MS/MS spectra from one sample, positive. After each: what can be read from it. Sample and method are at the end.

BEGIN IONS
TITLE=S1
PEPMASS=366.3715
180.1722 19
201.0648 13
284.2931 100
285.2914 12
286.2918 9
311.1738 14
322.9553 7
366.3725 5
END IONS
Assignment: The ion is C24H48NO+. A better scan would help confirm this. tR 10.7 min.

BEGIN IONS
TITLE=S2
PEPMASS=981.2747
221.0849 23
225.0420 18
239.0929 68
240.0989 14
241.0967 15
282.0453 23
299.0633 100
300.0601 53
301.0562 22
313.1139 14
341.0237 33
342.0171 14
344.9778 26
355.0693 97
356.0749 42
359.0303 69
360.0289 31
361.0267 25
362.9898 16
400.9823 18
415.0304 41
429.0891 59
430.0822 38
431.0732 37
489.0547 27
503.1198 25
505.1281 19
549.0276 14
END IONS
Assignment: Reads as siloxane background ion. A better scan would help confirm this. tR 11.0 min.

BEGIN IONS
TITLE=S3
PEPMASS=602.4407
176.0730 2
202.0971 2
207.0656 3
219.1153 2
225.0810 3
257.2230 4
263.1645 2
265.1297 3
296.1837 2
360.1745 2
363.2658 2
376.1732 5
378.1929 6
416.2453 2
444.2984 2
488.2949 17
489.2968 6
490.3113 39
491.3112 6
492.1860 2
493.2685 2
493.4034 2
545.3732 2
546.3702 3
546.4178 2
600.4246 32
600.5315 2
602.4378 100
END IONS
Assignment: Best ion formula, uncertain: C34H61NNaO6+. A better scan would help confirm this. tR 9.8 min.

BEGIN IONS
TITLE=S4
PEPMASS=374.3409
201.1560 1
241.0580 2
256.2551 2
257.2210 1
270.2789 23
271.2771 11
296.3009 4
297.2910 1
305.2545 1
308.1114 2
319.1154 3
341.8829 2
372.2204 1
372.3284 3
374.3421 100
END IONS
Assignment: Best ion formula, uncertain: C25H44NO+. tR 9.1 min.

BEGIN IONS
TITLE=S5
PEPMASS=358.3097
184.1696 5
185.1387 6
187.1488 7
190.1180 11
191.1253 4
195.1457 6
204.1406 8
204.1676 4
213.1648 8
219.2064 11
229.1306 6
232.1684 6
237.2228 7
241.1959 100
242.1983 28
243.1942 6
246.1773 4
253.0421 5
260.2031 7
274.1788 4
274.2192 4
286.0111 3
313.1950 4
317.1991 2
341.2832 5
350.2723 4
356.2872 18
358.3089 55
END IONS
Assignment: Fragments: 341.2832 C24H37O+, 241.1959 C18H25+, 232.1684 C15H22NO+, 187.1488 C14H19+, 184.1696 C11H22NO+. Best ion formula, uncertain: C24H40NO+. tR 8.5 min.

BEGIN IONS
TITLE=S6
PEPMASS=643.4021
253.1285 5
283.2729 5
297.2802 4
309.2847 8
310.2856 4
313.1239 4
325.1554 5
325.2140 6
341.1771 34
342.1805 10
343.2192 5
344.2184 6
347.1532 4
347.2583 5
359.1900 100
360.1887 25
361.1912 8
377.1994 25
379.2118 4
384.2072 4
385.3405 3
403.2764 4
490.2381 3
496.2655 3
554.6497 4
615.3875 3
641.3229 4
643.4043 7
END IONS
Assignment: Unassigned. tR 7.6 min.

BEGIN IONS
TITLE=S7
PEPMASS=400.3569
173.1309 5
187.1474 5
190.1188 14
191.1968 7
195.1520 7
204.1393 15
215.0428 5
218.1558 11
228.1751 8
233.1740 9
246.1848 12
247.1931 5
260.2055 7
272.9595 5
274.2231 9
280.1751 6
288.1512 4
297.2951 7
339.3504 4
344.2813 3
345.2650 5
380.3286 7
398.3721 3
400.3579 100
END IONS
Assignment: Best ion formula, uncertain: C27H46NO+. Another ion of the same compound would help confirm this. tR 9.3 min.

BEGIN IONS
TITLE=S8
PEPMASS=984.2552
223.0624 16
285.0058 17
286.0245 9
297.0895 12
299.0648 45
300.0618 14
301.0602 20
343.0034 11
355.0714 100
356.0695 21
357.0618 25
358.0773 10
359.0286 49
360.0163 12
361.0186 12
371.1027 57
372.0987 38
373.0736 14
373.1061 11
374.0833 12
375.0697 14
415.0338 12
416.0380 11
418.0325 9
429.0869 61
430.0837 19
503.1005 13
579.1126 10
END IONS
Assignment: Reads as siloxane background ion. tR 11.6 min.

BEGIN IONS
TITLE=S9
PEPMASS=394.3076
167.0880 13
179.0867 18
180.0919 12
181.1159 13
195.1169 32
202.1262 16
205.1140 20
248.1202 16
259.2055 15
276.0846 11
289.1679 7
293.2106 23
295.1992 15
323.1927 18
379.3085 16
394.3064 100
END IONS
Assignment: Tentative formulas, best first: C20H45NO4P+ (31% of fragment height). tR 8.8 min.

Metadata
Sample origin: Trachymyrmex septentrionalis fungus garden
Acquired on: maXis
Study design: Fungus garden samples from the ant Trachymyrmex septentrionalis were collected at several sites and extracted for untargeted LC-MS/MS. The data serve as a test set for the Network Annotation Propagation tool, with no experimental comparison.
This injection: extract: dichloromethane/methanol; method: C18 reversed phase, ESI, maXis Q-TOF; material: fungus garden
Dataset: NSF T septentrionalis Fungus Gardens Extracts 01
